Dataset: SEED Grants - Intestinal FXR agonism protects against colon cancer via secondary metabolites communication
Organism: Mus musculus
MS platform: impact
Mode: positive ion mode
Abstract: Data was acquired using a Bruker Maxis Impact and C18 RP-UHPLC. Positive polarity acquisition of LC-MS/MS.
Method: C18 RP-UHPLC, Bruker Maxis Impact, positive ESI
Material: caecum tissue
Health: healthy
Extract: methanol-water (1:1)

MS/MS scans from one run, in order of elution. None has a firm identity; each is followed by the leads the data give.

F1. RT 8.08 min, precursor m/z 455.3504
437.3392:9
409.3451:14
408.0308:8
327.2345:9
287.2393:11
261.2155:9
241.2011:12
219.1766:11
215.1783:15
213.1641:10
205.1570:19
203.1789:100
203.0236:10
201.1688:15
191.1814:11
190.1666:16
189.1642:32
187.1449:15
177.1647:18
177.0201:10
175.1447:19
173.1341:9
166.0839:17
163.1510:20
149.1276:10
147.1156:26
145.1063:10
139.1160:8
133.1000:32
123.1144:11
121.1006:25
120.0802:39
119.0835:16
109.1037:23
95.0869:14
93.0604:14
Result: Precursor loses CH2O2 to 409.3451. Small ions: 149.1276 C6H17N2O2+, 121.1006 C9H13+, 120.0802 C8H10N+. No confident formula. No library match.

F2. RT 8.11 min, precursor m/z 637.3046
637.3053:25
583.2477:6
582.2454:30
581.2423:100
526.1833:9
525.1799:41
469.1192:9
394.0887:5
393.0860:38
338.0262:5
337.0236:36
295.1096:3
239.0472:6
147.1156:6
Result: Best ion formula, uncertain: C33H51O8P2+. Estimated probability 0.58.
Structure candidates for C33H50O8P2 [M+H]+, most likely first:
CC(C)(C)c1ccc(OP2(=O)OCC3(CO2)COP(=O)(Oc2ccc(C(C)(C)C)cc2C(C)(C)C)OC3)c(C(C)(C)C)c1: 0.47
something else: 0.53
Peak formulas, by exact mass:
m/z 637.3053 precursor
m/z 581.2423 C29H43O8P2+ loss of C4H8
m/z 525.1799 C25H35O8P2+
m/z 393.0860 C15H23O8P2+
m/z 239.0472 C11H12O4P+
m/z 147.1156 C11H15+

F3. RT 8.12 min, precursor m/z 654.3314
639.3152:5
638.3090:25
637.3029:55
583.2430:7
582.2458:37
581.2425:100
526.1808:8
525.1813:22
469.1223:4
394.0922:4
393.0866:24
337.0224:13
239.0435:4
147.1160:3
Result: Best ion formula, uncertain: C33H54NO8P2+. The call may need more than this one scan. Estimated probability 0.67.
Structure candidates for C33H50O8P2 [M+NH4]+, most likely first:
CC(C)(C)c1ccc(OP2(=O)OCC3(CO2)COP(=O)(Oc2ccc(C(C)(C)C)cc2C(C)(C)C)OC3)c(C(C)(C)C)c1: 0.34
something else: 0.66
Peak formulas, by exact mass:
m/z 637.3029 C33H51O8P2+ loss of NH3
m/z 581.2425 C29H43O8P2+ loss of C4H11N
m/z 525.1813 C25H35O8P2+
m/z 393.0866 C15H23O8P2+
m/z 337.0224 C11H15O8P2+
m/z 239.0435 C4H17O7P2+

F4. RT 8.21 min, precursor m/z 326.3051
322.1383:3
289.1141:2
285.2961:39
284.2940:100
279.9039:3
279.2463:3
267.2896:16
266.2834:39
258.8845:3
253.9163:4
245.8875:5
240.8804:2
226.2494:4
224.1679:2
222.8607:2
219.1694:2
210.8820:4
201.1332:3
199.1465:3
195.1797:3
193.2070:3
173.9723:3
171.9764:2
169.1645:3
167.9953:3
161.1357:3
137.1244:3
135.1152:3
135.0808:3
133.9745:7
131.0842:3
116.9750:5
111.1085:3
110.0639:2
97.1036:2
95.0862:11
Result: The ion is C20H40NO2+. This scan alone may not settle the call. Estimated probability 0.98.
Peak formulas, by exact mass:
m/z 284.2940 C18H38NO+ loss of C2H2O
m/z 266.2834 C18H36N+ loss of C2H4O2
m/z 95.0862 C7H11+

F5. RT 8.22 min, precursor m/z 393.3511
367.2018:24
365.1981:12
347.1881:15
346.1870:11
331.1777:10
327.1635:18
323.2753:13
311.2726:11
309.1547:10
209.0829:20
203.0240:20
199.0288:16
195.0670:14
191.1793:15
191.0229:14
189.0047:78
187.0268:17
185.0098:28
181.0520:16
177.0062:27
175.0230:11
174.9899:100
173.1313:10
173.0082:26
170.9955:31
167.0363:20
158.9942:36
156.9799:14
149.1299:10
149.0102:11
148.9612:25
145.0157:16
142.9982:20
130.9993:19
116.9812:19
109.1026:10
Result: The ion is C29H45+. This scan alone may not settle the call. Much of the strong signal is not assigned to this ion.

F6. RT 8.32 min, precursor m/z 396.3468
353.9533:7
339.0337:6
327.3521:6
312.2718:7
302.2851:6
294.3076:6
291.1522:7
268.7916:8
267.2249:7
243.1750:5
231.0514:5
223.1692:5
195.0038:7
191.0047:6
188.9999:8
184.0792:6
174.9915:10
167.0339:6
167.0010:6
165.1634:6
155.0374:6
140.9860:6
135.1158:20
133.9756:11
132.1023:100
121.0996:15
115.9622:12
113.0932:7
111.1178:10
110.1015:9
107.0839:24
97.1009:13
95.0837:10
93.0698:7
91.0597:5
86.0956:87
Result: Likely the lipid FA 18:1 amide of leucine (C24H45NO3, [M+H]+). Estimated probability 0.76.
Peak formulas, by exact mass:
m/z 223.1692 C14H23O2+
m/z 165.1634 C12H21+
m/z 135.1158 C10H15+
m/z 132.1023 C6H14NO2+
m/z 97.1009 C7H13+
m/z 93.0698 C7H9+
m/z 86.0956 C5H12N+

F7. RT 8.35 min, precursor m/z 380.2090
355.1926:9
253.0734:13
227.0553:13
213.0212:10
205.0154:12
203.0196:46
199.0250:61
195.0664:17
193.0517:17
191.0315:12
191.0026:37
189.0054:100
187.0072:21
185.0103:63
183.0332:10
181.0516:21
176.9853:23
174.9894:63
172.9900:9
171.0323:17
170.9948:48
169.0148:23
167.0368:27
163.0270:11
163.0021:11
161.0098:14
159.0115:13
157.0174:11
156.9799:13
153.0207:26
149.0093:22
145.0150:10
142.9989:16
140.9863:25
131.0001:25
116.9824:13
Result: Likely metal adduct ion. Estimated probability 0.60.

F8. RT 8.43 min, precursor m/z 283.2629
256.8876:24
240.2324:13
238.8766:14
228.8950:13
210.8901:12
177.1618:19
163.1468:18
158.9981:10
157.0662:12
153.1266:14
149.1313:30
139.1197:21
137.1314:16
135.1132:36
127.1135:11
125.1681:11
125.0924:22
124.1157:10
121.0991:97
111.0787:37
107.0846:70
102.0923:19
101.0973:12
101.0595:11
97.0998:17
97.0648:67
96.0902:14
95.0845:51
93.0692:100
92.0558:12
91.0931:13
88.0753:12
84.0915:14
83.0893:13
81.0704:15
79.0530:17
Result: Best ion formula, uncertain: C18H35O2+. This scan alone may not settle the call. Much of the strong signal is not assigned to this ion.
